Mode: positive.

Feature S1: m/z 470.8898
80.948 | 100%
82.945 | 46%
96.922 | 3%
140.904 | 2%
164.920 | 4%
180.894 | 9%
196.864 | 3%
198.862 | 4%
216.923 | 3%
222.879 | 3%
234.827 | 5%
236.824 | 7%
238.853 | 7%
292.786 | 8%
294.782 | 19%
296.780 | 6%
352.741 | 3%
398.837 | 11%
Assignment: Likely inorganic or metal-containing ion. (p = 0.80). RT = 0.6 min

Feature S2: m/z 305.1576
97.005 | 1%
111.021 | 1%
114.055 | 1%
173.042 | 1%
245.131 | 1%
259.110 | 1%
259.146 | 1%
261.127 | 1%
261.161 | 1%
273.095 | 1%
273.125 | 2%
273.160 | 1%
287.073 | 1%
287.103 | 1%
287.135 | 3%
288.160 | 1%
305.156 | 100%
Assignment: The ion is C12H26NaO7+. A better scan would help confirm this. RT = 0.8 min

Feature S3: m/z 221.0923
81.033 | 2%
83.048 | 3%
85.028 | 3%
87.044 | 3%
94.064 | 2%
97.028 | 2%
97.065 | 2%
99.044 | 8% (C5H7O2+)
101.060 | 4%
105.070 | 2%
111.044 | 5% (C6H7O2+)
125.060 | 3%
129.054 | 3%
130.065 | 25% (C9H8N+)
132.044 | 10% (C8H6NO+)
153.055 | 3%
157.076 | 28% (C10H9N2+)
158.060 | 44% (C10H8NO+)
161.096 | 3%
171.066 | 4%
175.087 | 100% (C10H11N2O+)
175.112 | 3%
176.070 | 3%
186.055 | 3%
203.082 | 20% (C11H11N2O2+)
203.119 | 9%
204.066 | 4%
221.094 | 33% (precursor)
Assignment: Tentatively Oxindolylalanine, NC(CC1C(=O)Nc2ccccc21)C(=O)O (C11H12N2O3, [M+H]+). (p = 0.61). RT = 1.1 min.
Candidates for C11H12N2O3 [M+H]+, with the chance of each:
Oxindolylalanine, NC(CC1C(=O)Nc2ccccc21)C(=O)O, p=0.61
O=C(O)C1CC2c3ccccc3NOC2N1, p=0.04
2-(3-amino-2-oxo-3,4-dihydro-1H-quinolin-4-yl)acetic acid, NC1C(=O)Nc2ccccc2C1CC(=O)O, p=0.04
O=C(O)C1CC2(O)c3ccccc3NC2N1, p=0.03
something else, p=0.28

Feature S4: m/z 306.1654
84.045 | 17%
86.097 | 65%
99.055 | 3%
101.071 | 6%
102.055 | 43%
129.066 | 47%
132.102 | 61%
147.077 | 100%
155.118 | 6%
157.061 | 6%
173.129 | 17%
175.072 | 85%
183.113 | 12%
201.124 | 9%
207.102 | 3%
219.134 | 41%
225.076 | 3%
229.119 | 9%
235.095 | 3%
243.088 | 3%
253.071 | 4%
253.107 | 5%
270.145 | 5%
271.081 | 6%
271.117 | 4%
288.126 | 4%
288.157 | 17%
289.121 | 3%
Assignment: Ranked ion formulas (unconfirmed): C12H24N3O6+ (score 0.63, explains 91%). If right, neutral C12H23N3O6, [M+H]+. Assuming C12H24N3O6+: assigned ions: 270.145 C12H20N3O4+, 229.119 C10H17N2O4+, 219.134 C9H19N2O4+, 201.124 C9H17N2O3+, 183.113 C9H15N2O2+, 175.072 C6H11N2O4+, 173.129 C8H17N2O2+, 157.061 C6H9N2O3+, 155.118 C8H15N2O+, 147.077 C5H11N2O3+, 132.102 C6H14NO2+, 129.066 C5H9N2O2+, 102.055 C4H8NO2+, 101.071 C4H9N2O+, 86.097 C5H12N+, 84.045 C4H6NO+. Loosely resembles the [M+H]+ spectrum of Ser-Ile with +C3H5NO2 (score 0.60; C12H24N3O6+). RT = 2.0 min

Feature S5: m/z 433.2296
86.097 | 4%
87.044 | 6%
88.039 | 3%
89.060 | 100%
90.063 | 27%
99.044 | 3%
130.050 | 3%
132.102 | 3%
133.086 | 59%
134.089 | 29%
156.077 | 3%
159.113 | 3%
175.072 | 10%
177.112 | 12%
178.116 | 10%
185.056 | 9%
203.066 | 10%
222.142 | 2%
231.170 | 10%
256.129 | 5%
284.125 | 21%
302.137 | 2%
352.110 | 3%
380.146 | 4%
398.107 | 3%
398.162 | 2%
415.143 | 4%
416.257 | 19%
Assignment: By mass alone: 133.086 C6H13O3+, 89.060 C4H9O2+, 87.044 C4H7O2+. Often a marker: 133.086 (polyethylene glycol unit), 89.060 (polyethylene glycol unit); isomers are possible. RT = 3.6 min

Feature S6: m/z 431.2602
83.049 | 2%
86.097 | 3%
87.044 | 6% (C4H7O2+)
88.039 | 15% (C3H6NO2+)
89.060 | 100% (C4H9O2+)
95.049 | 3%
99.044 | 3%
109.065 | 3%
133.086 | 74% (C6H13O3+)
177.112 | 24% (C8H17O4+)
212.118 | 9%
221.138 | 3%
283.176 | 4% (C12H27O7+)
286.116 | 2%
304.126 | 3%
314.110 | 2%
322.137 | 3%
327.201 | 3%
332.120 | 5%
350.130 | 6%
360.114 | 3%
368.142 | 3%
371.228 | 49% (C16H35O9+)
378.124 | 7%
378.164 | 2%
396.136 | 8%
414.145 | 2%
415.254 | 4%
Assignment: Likely formula C17H35NO10 ([M+NH4]+, ion C17H39N2O10+). (p = 0.79). RT = 3.9 min.
Candidates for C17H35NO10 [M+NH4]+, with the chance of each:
NC(=O)OCCOCCOCCOCCOCCOCCOCCOCCO (in silico), p=0.22
something else, p=0.78

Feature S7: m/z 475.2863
87.044 | 7% (C4H7O2+)
88.039 | 12% (C3H6NO2+)
89.060 | 100% (C4H9O2+ from *CCOCCO)
131.070 | 3%
133.086 | 76% (C6H13O3+ from *CCOCCOCCO)
177.112 | 21% (C8H17O4+ from *CCOCCOCCOCCO)
212.118 | 4%
221.139 | 4% (C10H21O5+ from *CCOCCOCCOCCOCCO)
283.175 | 3%
327.201 | 3%
371.228 | 3%
415.254 | 38% (C18H39O10+ from *OCCOCCOCCOCCOCCOCCOCCOCCOCCO)
459.281 | 3%
Assignment: Likely NC(=O)OCCOCCOCCOCCOCCOCCOCCOCCOCCO (C19H39NO11, [M+NH4]+). (p = 0.73). RT = 4.1 min.
Candidates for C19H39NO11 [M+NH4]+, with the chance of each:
NC(=O)OCCOCCOCCOCCOCCOCCOCCOCCOCCO, p=0.73
something else, p=0.27

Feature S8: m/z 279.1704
86.097 | 24% (C5H12N+)
120.081 | 100% (C8H10N+)
132.102 | 2%
166.087 | 3%
261.120 | 2%
279.171 | 11% (precursor)
Assignment: [M+H]+ of C15H22N2O3; a weak lead is H-Phe-Leu-OH, CC(C)CC(NC(=O)C(N)Cc1ccccc1)C(=O)O or something close to it. Class: Carboxylic acids and derivatives. (p = 0.55). RT = 4.2 min

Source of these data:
Source given for the study: environmental samples
Mass spectrometer: Q Exactive
Preparation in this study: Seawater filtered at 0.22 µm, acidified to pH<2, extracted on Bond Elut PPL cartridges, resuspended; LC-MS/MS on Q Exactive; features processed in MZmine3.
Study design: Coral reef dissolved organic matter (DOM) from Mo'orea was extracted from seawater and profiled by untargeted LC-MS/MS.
Material: seawater DOM (PPL extract)
Method: Q Exactive LC-MS/MS, PPL extract
Setting: coral reef, Mo'orea
Dataset: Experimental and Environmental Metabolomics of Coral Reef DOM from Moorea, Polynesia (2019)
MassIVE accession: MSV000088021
